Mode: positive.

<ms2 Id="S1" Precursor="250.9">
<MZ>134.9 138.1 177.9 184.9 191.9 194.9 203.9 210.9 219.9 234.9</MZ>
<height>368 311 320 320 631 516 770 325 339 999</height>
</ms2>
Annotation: Reads as inorganic or metal-containing ion. RT = 4.4 min

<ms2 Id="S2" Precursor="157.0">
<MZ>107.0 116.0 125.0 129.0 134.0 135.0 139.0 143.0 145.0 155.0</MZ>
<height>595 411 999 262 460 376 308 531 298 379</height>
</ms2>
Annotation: Reads as inorganic or metal-containing ion. RT = 4.6 min

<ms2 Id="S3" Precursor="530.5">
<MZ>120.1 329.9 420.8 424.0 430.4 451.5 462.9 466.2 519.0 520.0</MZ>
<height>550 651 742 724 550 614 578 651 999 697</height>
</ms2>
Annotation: Reads as inorganic or metal-containing ion. RT = 4.8 min

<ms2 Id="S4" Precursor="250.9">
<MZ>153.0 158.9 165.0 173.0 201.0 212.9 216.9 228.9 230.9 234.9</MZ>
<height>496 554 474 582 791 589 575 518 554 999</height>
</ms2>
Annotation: Reads as inorganic or metal-containing ion. RT = 5.3 min

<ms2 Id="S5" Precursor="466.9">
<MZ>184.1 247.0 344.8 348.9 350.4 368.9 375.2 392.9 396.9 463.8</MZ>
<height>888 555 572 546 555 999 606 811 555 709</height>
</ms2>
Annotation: Reads as inorganic or metal-containing ion. RT = 5.4 min

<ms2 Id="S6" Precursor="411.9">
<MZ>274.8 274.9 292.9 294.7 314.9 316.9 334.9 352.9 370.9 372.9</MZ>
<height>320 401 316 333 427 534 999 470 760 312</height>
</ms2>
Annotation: Reads as inorganic or metal-containing ion. RT = 5.4 min

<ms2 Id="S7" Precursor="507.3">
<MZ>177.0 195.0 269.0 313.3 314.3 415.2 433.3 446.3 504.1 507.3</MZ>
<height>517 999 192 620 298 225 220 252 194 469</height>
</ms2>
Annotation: Tentative composition C22H45NaO9P+. This ion alone may not settle the call. RT = 6.4 min

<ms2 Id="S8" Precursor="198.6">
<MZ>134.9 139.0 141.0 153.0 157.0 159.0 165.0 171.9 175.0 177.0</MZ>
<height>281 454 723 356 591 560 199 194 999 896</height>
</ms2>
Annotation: Reads as inorganic or metal-containing ion. RT = 6.5 min

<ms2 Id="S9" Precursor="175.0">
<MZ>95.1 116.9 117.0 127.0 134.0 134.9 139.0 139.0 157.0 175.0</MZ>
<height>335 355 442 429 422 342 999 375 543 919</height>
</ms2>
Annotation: Reads as inorganic or metal-containing ion. RT = 7.3 min

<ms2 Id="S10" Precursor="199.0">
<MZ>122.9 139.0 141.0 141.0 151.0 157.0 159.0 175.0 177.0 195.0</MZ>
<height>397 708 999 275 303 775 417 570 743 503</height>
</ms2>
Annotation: Reads as inorganic or metal-containing ion. RT = 7.5 min

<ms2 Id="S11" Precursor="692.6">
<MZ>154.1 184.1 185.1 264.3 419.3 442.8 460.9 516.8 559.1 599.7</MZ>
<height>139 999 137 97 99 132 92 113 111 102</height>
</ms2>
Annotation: A weak lead: PC O-30:0, C38H78NO7P, [M+H]+. RT = 8.1 min

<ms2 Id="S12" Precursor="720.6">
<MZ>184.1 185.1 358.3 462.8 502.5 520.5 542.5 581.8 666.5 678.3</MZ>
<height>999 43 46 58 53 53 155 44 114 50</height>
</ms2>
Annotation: Likely formula C40H82NO7P ([M+H]+, ion C40H83NO7P+). This scan alone may not settle the call. RT = 8.6 min

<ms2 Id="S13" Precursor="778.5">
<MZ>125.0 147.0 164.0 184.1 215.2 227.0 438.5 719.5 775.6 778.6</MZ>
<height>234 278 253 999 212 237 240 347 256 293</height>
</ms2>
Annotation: Tentative composition C44H77NO8P+. This scan alone may not settle the call. RT = 9.2 min

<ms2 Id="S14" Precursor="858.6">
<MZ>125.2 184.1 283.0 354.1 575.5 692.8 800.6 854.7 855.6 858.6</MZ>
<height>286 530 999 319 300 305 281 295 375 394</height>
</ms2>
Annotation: Tentative composition C50H85NO8P+. RT = 9.3 min

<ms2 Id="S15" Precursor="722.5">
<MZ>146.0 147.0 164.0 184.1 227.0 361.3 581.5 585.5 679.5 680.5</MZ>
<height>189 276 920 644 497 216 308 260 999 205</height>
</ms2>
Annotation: Tentative composition C39H74NNaO7P+. This ion alone may not settle the call. RT = 9.8 min

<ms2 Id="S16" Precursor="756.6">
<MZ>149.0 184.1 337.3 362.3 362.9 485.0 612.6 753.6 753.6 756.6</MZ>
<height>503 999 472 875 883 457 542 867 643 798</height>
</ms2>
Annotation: Tentative composition C42H79NO8P+. RT = 10.1 min

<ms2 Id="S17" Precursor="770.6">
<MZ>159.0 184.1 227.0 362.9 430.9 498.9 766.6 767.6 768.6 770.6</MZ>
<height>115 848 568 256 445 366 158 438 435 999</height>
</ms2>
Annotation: Tentative composition C44H85NO7P+. This scan alone may not settle the call. RT = 10.2 min

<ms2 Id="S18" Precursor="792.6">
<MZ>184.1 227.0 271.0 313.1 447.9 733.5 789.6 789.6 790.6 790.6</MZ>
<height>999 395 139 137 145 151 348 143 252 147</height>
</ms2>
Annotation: Tentative composition C46H83NO7P+. This ion alone may not settle the call. RT = 11.0 min

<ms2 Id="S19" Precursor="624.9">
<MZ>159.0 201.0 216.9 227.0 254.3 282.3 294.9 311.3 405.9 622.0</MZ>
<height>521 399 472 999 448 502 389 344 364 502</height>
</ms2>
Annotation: Reads as inorganic or metal-containing ion. RT = 11.4 min

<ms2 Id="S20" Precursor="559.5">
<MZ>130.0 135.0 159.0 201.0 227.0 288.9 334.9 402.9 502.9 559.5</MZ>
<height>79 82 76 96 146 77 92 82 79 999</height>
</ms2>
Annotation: Reads as inorganic or metal-containing ion. RT = 12.0 min

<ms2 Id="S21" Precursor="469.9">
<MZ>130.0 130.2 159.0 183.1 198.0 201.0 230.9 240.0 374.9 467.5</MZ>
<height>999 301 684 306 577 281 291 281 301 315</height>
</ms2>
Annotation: Reads as inorganic or metal-containing ion. RT = 12.3 min

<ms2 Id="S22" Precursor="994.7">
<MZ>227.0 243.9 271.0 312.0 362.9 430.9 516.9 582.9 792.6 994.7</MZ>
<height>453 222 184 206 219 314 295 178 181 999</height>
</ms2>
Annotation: Tentative composition C54H101NNaO13+. This ion alone may not settle the call. RT = 12.4 min

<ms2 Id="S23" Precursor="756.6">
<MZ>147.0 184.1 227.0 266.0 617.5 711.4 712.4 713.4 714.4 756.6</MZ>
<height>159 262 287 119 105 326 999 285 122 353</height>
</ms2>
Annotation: Tentative composition C42H79NO8P+. RT = 12.9 min

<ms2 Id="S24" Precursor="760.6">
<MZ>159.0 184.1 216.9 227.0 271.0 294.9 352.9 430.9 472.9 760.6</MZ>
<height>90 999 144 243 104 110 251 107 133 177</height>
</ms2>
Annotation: Likely formula C42H82NO8P ([M+H]+, ion C42H83NO8P+). RT = 13.0 min

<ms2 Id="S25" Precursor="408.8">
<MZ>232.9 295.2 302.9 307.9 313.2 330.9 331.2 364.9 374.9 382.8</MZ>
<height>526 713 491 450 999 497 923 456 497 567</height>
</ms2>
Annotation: Reads as inorganic or metal-containing ion. RT = 13.4 min

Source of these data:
Organism or sample type: Homo sapiens
Instrument: maXis
Study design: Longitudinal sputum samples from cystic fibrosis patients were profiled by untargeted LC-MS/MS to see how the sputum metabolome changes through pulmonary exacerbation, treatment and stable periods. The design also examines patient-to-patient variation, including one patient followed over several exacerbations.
This injection: material: sputum; method: Bruker maXis qTOF, positive mode, LC-MS/MS; extract: ethyl acetate then methanol; clinical group: cystic fibrosis
Dataset: CF Sputum Samples Exacerbation Longitudinal
